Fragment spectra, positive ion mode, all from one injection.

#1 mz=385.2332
* 121.064 | 61% C8H9O+
* 121.100 | 15%
* 131.084 | 10% C10H11+
* 135.080 | 39% C9H11O+
* 147.080 | 25% C10H11O+
* 171.078 | 17% C10H12NaO+
* 173.097 | 21% C12H13O+
* 225.127 | 16%
* 235.168 | 11% C15H23O2+
* 319.206 | 17%
* 337.214 | 100% C21H30NaO2+ (CH4O2 lost)
* 338.220 | 41%
* 365.209 | 20%
* 369.241 | 36%
Interpretation: Ion formula probably C22H34NaO4+. A better scan would help confirm this. tR 4.5 min.

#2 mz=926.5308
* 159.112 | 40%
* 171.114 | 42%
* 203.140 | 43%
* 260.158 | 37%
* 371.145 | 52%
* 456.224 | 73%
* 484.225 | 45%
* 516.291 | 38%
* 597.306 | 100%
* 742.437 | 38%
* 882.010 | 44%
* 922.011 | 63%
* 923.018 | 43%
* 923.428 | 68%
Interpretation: Unknown. tR 6.0 min.

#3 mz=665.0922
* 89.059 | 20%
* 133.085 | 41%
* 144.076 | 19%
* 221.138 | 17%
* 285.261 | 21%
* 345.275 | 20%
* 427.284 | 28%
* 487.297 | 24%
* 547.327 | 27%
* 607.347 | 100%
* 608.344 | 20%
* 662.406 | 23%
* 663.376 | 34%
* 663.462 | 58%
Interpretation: By mass alone: 89.059 C4H9O2+. tR 6.7 min.

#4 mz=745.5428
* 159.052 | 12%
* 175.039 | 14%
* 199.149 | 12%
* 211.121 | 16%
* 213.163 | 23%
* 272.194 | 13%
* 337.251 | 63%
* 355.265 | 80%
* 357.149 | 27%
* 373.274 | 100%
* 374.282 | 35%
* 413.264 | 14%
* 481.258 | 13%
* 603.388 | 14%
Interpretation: Ion formula probably C48H73O6+. tR 5.4 min.

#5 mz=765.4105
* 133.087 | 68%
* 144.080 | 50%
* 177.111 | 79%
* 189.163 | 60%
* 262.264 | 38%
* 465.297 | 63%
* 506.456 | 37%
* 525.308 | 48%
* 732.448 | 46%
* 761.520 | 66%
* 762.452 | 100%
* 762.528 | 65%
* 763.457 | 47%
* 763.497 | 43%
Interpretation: By mass alone: 144.080 C10H10N+, 133.087 C6H13O3+. tR 6.7 min.

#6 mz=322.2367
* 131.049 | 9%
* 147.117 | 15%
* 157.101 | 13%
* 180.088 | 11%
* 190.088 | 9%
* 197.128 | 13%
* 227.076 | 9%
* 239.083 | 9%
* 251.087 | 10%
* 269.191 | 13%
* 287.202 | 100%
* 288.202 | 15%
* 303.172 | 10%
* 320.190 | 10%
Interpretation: Ion formula C19H32NO3+; adduct and structure open. tR 4.3 min.

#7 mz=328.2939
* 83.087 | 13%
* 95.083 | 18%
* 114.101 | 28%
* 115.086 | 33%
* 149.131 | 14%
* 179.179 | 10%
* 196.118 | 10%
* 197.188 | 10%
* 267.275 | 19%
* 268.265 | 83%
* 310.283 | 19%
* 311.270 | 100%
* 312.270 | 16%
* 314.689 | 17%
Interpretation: Mass differences fit H2O to 310.283. By mass alone: 115.086 C5H11N2O+. tR 5.4 min.

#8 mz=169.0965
* 84.958 | 8%
* 116.964 | 7%
* 120.081 | 17%
* 121.083 | 11%
* 125.978 | 7%
* 133.076 | 27% C8H9N2+ (2 H2O lost)
* 136.928 | 5%
* 139.006 | 5%
* 139.086 | 30% C7H11N2O+ (CH2O lost)
* 141.980 | 4%
* 151.087 | 27% C8H11N2O+ (H2O lost)
* 152.035 | 5%
* 167.089 | 5%
* 169.097 | 100% precursor
Interpretation: Ion C8H13N2O2+, likely [M+H]+ of C8H12N2O2; structure open. tR 0.7 min.
Chance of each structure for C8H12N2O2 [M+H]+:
0.26 2-[5-(2-hydroxyethyl)pyrazin-2-yl]ethanol, OCCc1cnc(CCO)cn1
0.05 Cc1cnc(CCO)c(CO)n1 (in silico)
0.69 something else

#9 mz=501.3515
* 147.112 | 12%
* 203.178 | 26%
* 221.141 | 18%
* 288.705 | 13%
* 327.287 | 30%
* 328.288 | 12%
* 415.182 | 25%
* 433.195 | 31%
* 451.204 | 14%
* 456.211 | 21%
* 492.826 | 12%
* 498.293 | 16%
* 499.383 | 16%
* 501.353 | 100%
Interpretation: By mass alone: 147.112 C6H15N2O2+. tR 6.0 min.

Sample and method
Sample origin: Homo sapiens
Instrument: maXis
Study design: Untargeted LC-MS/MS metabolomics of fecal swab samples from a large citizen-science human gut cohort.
Material: feces
Extract: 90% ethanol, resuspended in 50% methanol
Data set: AmericanGut3K dataset
Tags: Fecal
